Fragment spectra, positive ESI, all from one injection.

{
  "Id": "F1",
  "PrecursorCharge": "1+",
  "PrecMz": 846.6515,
  "peaks": [[97.0646, 10], [97.1012, 42, "C7H13+"], [99.0804, 25], [101.0962, 97, "C6H13O+"], [115.0752, 48, "C6H11O2+"], [115.1119, 517, "C7H15O+"], [117.0911, 437, "C6H13O2+"], [157.1224, 15], [159.1379, 30], [173.1538, 1000, "C10H21O2+"], [175.1330, 62, "C9H19O3+"], [189.1485, 11], [231.1953, 80, "C13H27O3+"], [233.1753, 31], [289.2387, 10], [313.6741, 19], [447.3452, 17], [515.9142, 11], [626.2008, 11]]
}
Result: Likely formula C43H88O14 ([M+NH4]+, ion C43H92NO14+). Eluted at 11.6 min.
Candidates for C43H88O14 [M+NH4]+, with the chance of each: CCCCOCC(C)OCC(C)OCC(C)OCC(C)OCC(C)OCC(C)OCC(C)OCC(C)OCC(C)OCC(C)OCC(C)OCC(C)OCC(C)O (in silico): 17%; CCCCOC(C)COC(C)COC(C)COC(C)COC(C)COC(C)COC(C)COC(C)COC(C)COC(C)COC(C)COC(C)COC(C)CO: 9%; other: 74%

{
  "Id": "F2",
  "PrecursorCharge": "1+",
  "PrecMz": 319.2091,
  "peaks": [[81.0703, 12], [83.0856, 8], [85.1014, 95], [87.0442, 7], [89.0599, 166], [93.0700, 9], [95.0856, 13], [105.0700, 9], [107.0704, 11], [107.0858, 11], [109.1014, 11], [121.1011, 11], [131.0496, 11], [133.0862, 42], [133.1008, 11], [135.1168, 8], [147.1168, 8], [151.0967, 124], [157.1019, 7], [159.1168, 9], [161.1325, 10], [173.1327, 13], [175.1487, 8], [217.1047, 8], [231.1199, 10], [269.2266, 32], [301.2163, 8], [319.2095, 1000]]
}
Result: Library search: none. No formula scored well. Fragments with one fitting formula: 173.1327 C13H17+, 161.1325 C12H17+, 159.1168 C12H15+, 151.0967 C6H15O4+, 121.1011 C9H13+, 109.1014 C8H13+, 107.0858 C8H11+, 107.0704 C4H11O3+, 105.0700 C8H9+, 95.0856 C7H11+, 93.0700 C7H9+, 89.0599 C4H9O2+, 85.1014 C6H13+, 81.0703 C6H9+. Often a marker: 89.0599 (polyethylene glycol unit); isomers are possible. Eluted at 10.7 min.

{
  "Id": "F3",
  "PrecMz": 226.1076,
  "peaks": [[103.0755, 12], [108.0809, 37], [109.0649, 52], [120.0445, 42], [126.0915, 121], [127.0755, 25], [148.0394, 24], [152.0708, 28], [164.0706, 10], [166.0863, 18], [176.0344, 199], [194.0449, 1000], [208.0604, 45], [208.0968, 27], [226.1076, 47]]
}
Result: Composition C11H16NO4+; not identified further. This scan alone may not settle the call. Eluted at 3.0 min.

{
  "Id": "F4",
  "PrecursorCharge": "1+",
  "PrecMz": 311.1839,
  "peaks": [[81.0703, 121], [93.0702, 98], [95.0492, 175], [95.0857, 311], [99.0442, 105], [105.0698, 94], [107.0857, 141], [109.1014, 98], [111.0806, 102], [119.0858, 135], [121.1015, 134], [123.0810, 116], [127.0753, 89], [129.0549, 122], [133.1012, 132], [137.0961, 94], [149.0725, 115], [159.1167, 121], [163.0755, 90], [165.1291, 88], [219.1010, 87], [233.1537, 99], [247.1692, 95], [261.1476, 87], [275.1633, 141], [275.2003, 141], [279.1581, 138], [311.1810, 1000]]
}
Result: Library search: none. No formula scored well. Neutral losses: CH4O to 279.1581, 2 H2O to 275.1633. Fragments with one fitting formula: 159.1167 C12H15+, 137.0961 C9H13O+, 133.1012 C10H13+, 129.0549 C6H9O3+, 127.0753 C7H11O2+, 123.0810 C8H11O+, 121.1015 C9H13+, 119.0858 C9H11+, 111.0806 C7H11O+, 109.1014 C8H13+, 107.0857 C8H11+, 105.0698 C8H9+, 99.0442 C5H7O2+, 95.0857 C7H11+, 95.0492 C6H7O+, 93.0702 C7H9+, 81.0703 C6H9+. Eluted at 8.8 min.

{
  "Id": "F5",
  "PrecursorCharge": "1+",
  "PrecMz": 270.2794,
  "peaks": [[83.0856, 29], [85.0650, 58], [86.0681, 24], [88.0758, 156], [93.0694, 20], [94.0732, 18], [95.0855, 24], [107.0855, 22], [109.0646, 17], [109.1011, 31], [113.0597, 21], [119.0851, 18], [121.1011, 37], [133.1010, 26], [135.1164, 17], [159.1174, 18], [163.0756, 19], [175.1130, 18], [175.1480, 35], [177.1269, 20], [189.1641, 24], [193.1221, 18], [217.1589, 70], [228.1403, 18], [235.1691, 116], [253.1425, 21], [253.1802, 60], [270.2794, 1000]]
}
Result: Best ion formula, uncertain: C17H36NO+. Eluted at 9.3 min.

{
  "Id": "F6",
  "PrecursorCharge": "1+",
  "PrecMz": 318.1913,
  "peaks": [[95.0854, 96, "C7H11+"], [97.0649, 412, "C6H9O+"], [99.0442, 1000, "C5H7O2+"], [101.0598, 86, "C5H9O2+"], [109.0649, 79, "C7H9O+"], [115.0755, 205, "C6H11O2+"], [123.0804, 64, "C8H11O+ loss of C7H17NO5"], [127.0753, 55, "C7H11O2+ loss of C8H17NO4"], [157.0862, 344, "C8H13O3+ loss of C7H15NO3"], [163.0753, 59, "C10H11O2+ loss of C5H17NO4"], [165.0913, 74, "C10H13O2+ loss of C5H15NO4"], [169.0859, 61, "C9H13O3+ loss of C6H15NO3"], [181.0857, 86], [191.0706, 112], [195.1015, 121], [209.0807, 66], [223.0971, 126, "C12H15O4+ loss of C3H13NO2"], [223.1325, 108, "C13H19O3+ loss of C2H9NO3"], [241.1072, 124, "C12H17O5+ loss of C3H11NO"], [251.0921, 100], [255.1237, 135, "C13H19O5+ loss of C2H9NO"], [265.1437, 109, "C15H21O4+ loss of 2 H2O + NH3"], [269.1021, 114], [269.1381, 59, "C14H21O5+ loss of CH7NO"], [283.1176, 82], [283.1541, 130, "C15H23O5+ loss of H2O + NH3"], [301.1285, 70], [301.1652, 107, "C15H25O6+ loss of NH3"]]
}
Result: Best ion formula, uncertain: C15H28NO6+. Eluted at 6.2 min.

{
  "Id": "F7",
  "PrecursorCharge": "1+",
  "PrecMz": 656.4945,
  "peaks": [[79.0544, 18], [81.0701, 128, "C6H9+"], [87.0443, 36], [95.0858, 19], [97.0647, 85, "C6H9O+"], [99.0806, 354, "C6H11O+"], [101.0962, 90, "C6H13O+"], [115.0755, 344, "C6H11O2+"], [117.0910, 173, "C6H13O2+"], [157.1225, 1000, "C9H17O2+"], [159.1381, 35], [175.1333, 90, "C9H19O3+"], [215.1643, 51, "C12H23O3+"], [233.1748, 65, "C12H25O4+"], [565.2118, 27], [621.2683, 22], [638.8311, 20], [656.5029, 20]]
}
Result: Likely formula C33H66O11 ([M+NH4]+, ion C33H70NO11+). Eluted at 10.6 min.
Candidates for C33H66O11 [M+NH4]+, with the chance of each: C=CCOCC(C)OCC(C)OCC(C)OCC(C)OCC(C)OCC(C)OCC(C)OCC(C)OCC(C)OCC(C)O (in silico): 15%; C=CCOC(C)COC(C)COC(C)COC(C)COC(C)COC(C)COC(C)COC(C)COC(C)COC(C)CO (in silico): 5%; other: 80%

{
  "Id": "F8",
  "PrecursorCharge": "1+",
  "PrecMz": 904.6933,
  "peaks": [[97.1012, 45, "C7H13+"], [99.0808, 31], [101.0962, 89, "C6H13O+"], [103.8499, 26], [115.0755, 60, "C6H11O2+"], [115.1119, 481, "C7H15O+"], [117.0910, 381, "C6H13O2+"], [141.8749, 30], [173.1539, 1000, "C10H21O2+"], [175.1333, 79, "C9H19O3+"], [231.1958, 110, "C13H27O3+"], [313.6792, 63], [351.1193, 39], [353.8524, 35]]
}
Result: Best ion formula, uncertain: C46H98NO15+. Eluted at 11.8 min.
Candidates for C46H94O15 [M+NH4]+, with the chance of each: CCCCOCC(C)OCC(C)OCC(C)OCC(C)OCC(C)OCC(C)OCC(C)OCC(C)OCC(C)OCC(C)OCC(C)OCC(C)OCC(C)OCC(C)O: 43%; CCCCOC(C)COC(C)COC(C)COC(C)COC(C)COC(C)COC(C)COC(C)COC(C)COC(C)COC(C)COC(C)COC(C)COC(C)CO: 9%; other: 48%

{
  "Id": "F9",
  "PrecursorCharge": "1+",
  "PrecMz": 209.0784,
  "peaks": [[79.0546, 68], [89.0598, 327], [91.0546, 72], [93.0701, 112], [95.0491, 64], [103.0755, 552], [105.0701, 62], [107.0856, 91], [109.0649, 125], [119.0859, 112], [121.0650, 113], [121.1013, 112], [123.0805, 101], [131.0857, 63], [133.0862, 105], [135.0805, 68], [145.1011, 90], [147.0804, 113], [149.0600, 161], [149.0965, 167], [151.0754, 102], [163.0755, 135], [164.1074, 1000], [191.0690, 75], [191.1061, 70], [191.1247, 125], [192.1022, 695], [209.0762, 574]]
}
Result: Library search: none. No formula scored well. Fragments with one fitting formula: 133.0862 C6H13O3+, 123.0805 C8H11O+, 109.0649 C7H9O+, 107.0856 C8H11+, 103.0755 C5H11O2+, 95.0491 C6H7O+, 93.0701 C7H9+, 89.0598 C4H9O2+, 79.0546 C6H7+. Often a marker: 89.0598 (polyethylene glycol unit); isomers are possible. Eluted at 3.0 min.

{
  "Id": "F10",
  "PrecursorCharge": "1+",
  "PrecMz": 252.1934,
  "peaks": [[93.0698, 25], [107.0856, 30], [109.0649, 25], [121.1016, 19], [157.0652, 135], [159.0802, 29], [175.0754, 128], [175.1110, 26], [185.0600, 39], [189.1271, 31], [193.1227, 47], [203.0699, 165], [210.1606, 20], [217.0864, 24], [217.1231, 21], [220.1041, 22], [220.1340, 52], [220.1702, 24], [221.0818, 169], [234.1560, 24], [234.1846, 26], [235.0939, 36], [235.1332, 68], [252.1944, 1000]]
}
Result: Composition C13H27NNaO2+; not identified further. This ion alone may not settle the call. Eluted at 7.6 min.

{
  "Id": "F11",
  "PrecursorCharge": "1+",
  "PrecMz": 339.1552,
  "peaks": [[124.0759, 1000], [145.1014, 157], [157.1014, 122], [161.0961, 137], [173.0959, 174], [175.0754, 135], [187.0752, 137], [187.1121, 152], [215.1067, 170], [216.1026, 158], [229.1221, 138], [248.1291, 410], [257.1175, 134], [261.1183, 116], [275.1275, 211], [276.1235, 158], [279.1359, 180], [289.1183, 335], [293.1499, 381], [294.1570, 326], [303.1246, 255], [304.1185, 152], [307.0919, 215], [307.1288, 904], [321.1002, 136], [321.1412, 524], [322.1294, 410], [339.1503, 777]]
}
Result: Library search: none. No formula scored well. Neutral losses: NH3 to 322.1294, CH4O to 307.1288, H2O + NH3 to 304.1185, CH2O2 to 293.1499. Fragments with one fitting formula: 173.0959 C12H13O+, 157.1014 C12H13+, 145.1014 C11H13+, 124.0759 C7H10NO+. Eluted at 4.1 min.

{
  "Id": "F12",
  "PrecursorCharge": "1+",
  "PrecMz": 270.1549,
  "peaks": [[84.0811, 133, "C5H10N+ loss of C5H14O7"], [87.0442, 278, "C4H7O2+ loss of C6H17NO5"], [89.0598, 582, "C4H9O2+ loss of C6H15NO5"], [101.0601, 112, "C5H9O2+ loss of C5H15NO5"], [103.0392, 1000, "C4H7O3+ loss of C6H17NO4"], [110.0603, 238, "C6H8NO+ loss of C4H16O6"], [121.0861, 226, "C5H13O3+ loss of C5H11NO4"], [124.0760, 108, "C7H10NO+ loss of C3H14O6"], [131.0700, 333, "C6H11O3+ loss of C4H13NO4"], [133.0865, 558, "C6H13O3+ loss of C4H11NO4"], [147.0660, 142, "C6H11O4+ loss of C4H13NO3"], [192.1383, 106], [193.0986, 133], [203.0815, 120], [206.0822, 186], [207.1234, 390, "C9H19O5+ loss of CH5NO2"], [210.0765, 113], [210.1500, 303], [220.0239, 120], [220.0977, 104], [224.0926, 242], [225.1248, 101], [234.1136, 187], [235.1089, 495], [252.0876, 277], [252.1221, 370], [252.1608, 231], [253.1300, 599]]
}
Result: Best ion formula, uncertain: C10H24NO7+. Eluted at 2.6 min.

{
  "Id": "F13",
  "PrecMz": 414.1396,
  "peaks": [[99.0443, 432, "C5H7O2+"], [111.0442, 259, "C6H7O2+"], [231.1023, 200, "C14H15O3+ loss of C4H9NO7"], [241.1223, 206, "C16H17O2+ loss of C2H7NO8"], [245.1180, 211, "C15H17O3+ loss of C3H7NO7"], [255.1023, 247, "C16H15O3+ loss of C2H9NO7"], [269.1165, 243, "C17H17O3+ loss of CH7NO7"], [273.1129, 274, "C16H17O4+ loss of C2H7NO6"], [287.0919, 269, "C16H15O5+ loss of C2H9NO5"], [287.1280, 405, "C17H19O4+ loss of CH5NO6"], [297.1125, 199], [301.1076, 254, "C17H17O5+ loss of CH7NO5"], [305.1025, 217, "C16H17O6+ loss of C2H7NO4"], [315.0859, 224, "C17H15O6+ loss of CH9NO4"], [315.1229, 536], [319.1192, 276], [333.0974, 557, "C17H17O7+ loss of CH7NO3"], [333.1346, 620], [343.1180, 454], [343.1558, 194], [351.1067, 315], [351.1443, 329], [361.0912, 331, "C18H17O8+ loss of 2 H2O + NH3"], [361.1289, 890], [379.1017, 708, "C18H19O9+ loss of H2O + NH3"], [379.1404, 1000], [397.1125, 384, "C18H21O10+ loss of NH3"], [397.1562, 627]]
}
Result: Likely formula C18H20O10 ([M+NH4]+, ion C18H24NO10+). Eluted at 3.8 min.

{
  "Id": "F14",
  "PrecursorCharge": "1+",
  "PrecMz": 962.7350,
  "peaks": [[97.1013, 51, "C7H13+"], [101.0964, 109, "C6H13O+"], [115.0753, 62, "C6H11O2+"], [115.1119, 458, "C7H15O+"], [117.0911, 512, "C6H13O2+"], [122.0573, 39], [159.1385, 54, "C9H19O2+"], [173.1538, 1000, "C10H21O2+"], [175.1326, 71, "C9H19O3+"], [231.1940, 87], [267.7310, 46], [313.6587, 85], [677.8800, 56]]
}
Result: Best ion formula, uncertain: C49H104NO16+. Eluted at 12.0 min.
Candidates for C49H100O16 [M+NH4]+, with the chance of each: CCCCOCC(C)OCC(C)OCC(C)OCC(C)OCC(C)OCC(C)OCC(C)OCC(C)OCC(C)OCC(C)OCC(C)OCC(C)OCC(C)OCC(C)OCC(C)O (in silico): 13%; other: 87%

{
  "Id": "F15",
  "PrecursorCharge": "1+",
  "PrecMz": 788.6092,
  "peaks": [[97.1013, 43, "C7H13+"], [99.0805, 21], [101.0964, 76, "C6H13O+"], [115.0754, 39], [115.1119, 449, "C7H15O+"], [117.0911, 349, "C6H13O2+"], [159.1382, 22], [173.1538, 1000, "C10H21O2+"], [175.1330, 68, "C9H19O3+"], [231.1957, 82, "C13H27O3+"], [233.1758, 38], [251.1853, 11], [309.2267, 10], [447.3481, 12], [788.6088, 14, "precursor"]]
}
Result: Likely formula C40H82O13 ([M+NH4]+, ion C40H86NO13+). Eluted at 11.4 min.
Candidates for C40H82O13 [M+NH4]+, with the chance of each: CCCCOCC(C)OCC(C)OCC(C)OCC(C)OCC(C)OCC(C)OCC(C)OCC(C)OCC(C)OCC(C)OCC(C)OCC(C)O: 49%; CCCCOC(C)COC(C)COC(C)COC(C)COC(C)COC(C)COC(C)COC(C)COC(C)COC(C)COC(C)COC(C)CO: 15%; other: 36%

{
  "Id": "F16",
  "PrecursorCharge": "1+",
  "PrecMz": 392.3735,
  "peaks": [[87.0442, 157, "C4H7O2+"], [89.0599, 687], [90.0631, 82], [133.0858, 141], [149.0240, 372], [150.0267, 150], [151.0966, 1000, "C6H15O4+"], [195.1232, 136], [225.8313, 70], [256.9016, 62], [347.2392, 131]]
}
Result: Likely 2-[2-(2-hexadecoxyethoxy)ethoxy]ethanol, CCCCCCCCCCCCCCCCOCCOCCOCCO or a close isomer (C22H46O4, [M+NH4]+). Eluted at 11.4 min.
Candidates for C22H46O4 [M+NH4]+, with the chance of each: 2-[2-(2-hexadecoxyethoxy)ethoxy]ethanol, CCCCCCCCCCCCCCCCOCCOCCOCCO: 71%; other: 29%

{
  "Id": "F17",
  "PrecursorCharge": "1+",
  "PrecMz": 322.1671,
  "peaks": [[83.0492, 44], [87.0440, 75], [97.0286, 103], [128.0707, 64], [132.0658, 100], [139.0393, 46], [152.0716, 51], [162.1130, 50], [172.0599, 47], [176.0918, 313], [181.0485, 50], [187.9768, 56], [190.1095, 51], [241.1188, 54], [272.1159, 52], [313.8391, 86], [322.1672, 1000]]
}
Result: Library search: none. No formula scored well. Fragments with one fitting formula: 162.1130 C7H16NO3+, 139.0393 C7H7O3+, 132.0658 C5H10NO3+, 128.0707 C6H10NO2+, 97.0286 C5H5O2+, 87.0440 C4H7O2+, 83.0492 C5H7O+. Eluted at 0.9 min.

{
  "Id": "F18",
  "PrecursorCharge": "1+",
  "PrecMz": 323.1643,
  "peaks": [[81.0702, 174, "C6H9+"], [89.0598, 116], [93.0701, 139, "C7H9+"], [95.0857, 306, "C7H11+"], [105.0700, 175, "C8H9+"], [107.0855, 201, "C8H11+"], [109.0648, 139, "C7H9O+"], [109.1014, 243, "C8H13+"], [119.0858, 144, "C9H11+"], [121.1012, 180, "C9H13+"], [123.1169, 154, "C9H15+"], [131.0857, 1000, "C10H11+ loss of C11H12O3"], [133.0650, 659, "C9H9O+ loss of C12H14O2"], [135.0805, 124, "C9H11O+ loss of C12H12O2"], [135.1168, 129, "C10H15+ loss of C11H8O3"], [137.0964, 130, "C9H13O+ loss of C12H10O2"], [145.1012, 119, "C11H13+ loss of C10H10O3"], [147.0807, 131, "C10H11O+ loss of C11H12O2"], [157.1014, 107, "C12H13+ loss of C9H10O3"], [161.0597, 294, "C10H9O2+ loss of C11H14O"], [163.1122, 137, "C11H15O+ loss of C10H8O2"], [245.1331, 121, "C19H17+ loss of C2H6O3"], [263.1433, 430, "C19H19O+ loss of C2H4O2"], [273.1853, 231], [281.1898, 133], [291.1389, 345, "C20H19O2+ loss of CH4O"], [291.1945, 203], [323.1604, 209]]
}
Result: Best ion formula, uncertain: C21H23O3+. Eluted at 10.5 min.

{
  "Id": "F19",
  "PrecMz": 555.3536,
  "peaks": [[80.0545, 93], [87.0441, 171, "C4H7O2+"], [89.0598, 1000, "C4H9O2+"], [102.0675, 100], [106.9467, 43], [113.0598, 54, "C6H9O2+"], [133.0860, 582, "C6H13O3+"], [164.1045, 55], [177.1126, 228, "C8H17O4+"], [199.1250, 89], [221.1370, 98], [430.9382, 48], [524.1862, 54]]
}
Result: Best ion formula, uncertain: C30H51O9+. This spectrum alone may not be enough to confirm it. Eluted at 5.8 min.

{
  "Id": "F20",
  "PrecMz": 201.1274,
  "peaks": [[81.0701, 344, "C6H9+ loss of C8H8O"], [83.0859, 120, "C6H11+ loss of C8H6O"], [93.0701, 88, "C7H9+ loss of C7H8O"], [95.0854, 230, "C7H11+ loss of C7H6O"], [105.0701, 99, "C8H9+ loss of C6H8O"], [109.1013, 198, "C8H13+ loss of C6H4O"], [123.0802, 77, "C8H11O+ loss of C6H6"], [123.1169, 1000], [127.0757, 73], [128.1435, 325], [128.9510, 77], [131.0860, 65, "C10H11+ loss of C4H6O"], [131.9743, 148], [133.1013, 167, "C10H13+ loss of C4H4O"], [141.1271, 76], [145.1012, 179, "C11H13+ loss of C3H4O"], [145.1341, 66], [158.1090, 66], [159.0811, 139, "C11H11O+ loss of C3H6"], [159.1170, 111, "C12H15+ loss of C2H2O"], [169.1224, 78], [173.0963, 458, "C12H13O+ loss of C2H4"], [173.1329, 174, "C13H17+ loss of CO"], [183.0809, 146], [183.1172, 118, "C14H15+ loss of H2O"], [186.1042, 81], [187.1334, 168], [201.1276, 946, "precursor"]]
}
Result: Composition C14H17O+; not identified further. Eluted at 8.7 min.

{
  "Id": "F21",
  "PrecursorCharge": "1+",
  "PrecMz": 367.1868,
  "peaks": [[185.0968, 26, "C13H13O+ loss of C5H14N2O5"], [187.1112, 27, "C13H15O+ loss of C5H12N2O5"], [215.1071, 33, "C14H15O2+ loss of C4H12N2O4"], [221.1294, 116, "C12H17N2O2+ loss of C6H10O4"], [229.0864, 28], [229.1226, 38, "C15H17O2+ loss of C3H10N2O4"], [233.1295, 118, "C13H17N2O2+ loss of C5H10O4"], [243.1026, 30, "C15H15O3+ loss of C3H12N2O3"], [257.1188, 26], [275.1019, 29], [285.1134, 30, "C17H17O4+ loss of CH10N2O2"], [289.1178, 49, "C15H17N2O4+ loss of C3H10O2"], [303.1274, 50], [304.1204, 32], [307.1284, 43, "C15H19N2O5+ loss of C3H8O"], [313.1069, 27], [317.1123, 86], [321.1417, 45], [322.1288, 28, "C16H20NO6+ loss of C2H7N"], [331.1202, 47], [332.1126, 27], [335.1244, 98], [335.1600, 33, "C17H23N2O5+ loss of CH4O"], [349.1372, 126], [349.1764, 60, "C18H25N2O5+ loss of H2O"], [350.1263, 65], [350.1649, 27], [367.1873, 1000, "precursor"]]
}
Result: Best ion formula, uncertain: C18H27N2O6+. This scan alone may not settle the call. Eluted at 3.8 min.

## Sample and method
Source given for the study: environmental samples
Acquired on: Q Exactive
Material: reef water dissolved organic matter
Setting: coral reef
Study: Moorea2021 Diel PearlJam Recharge
Repository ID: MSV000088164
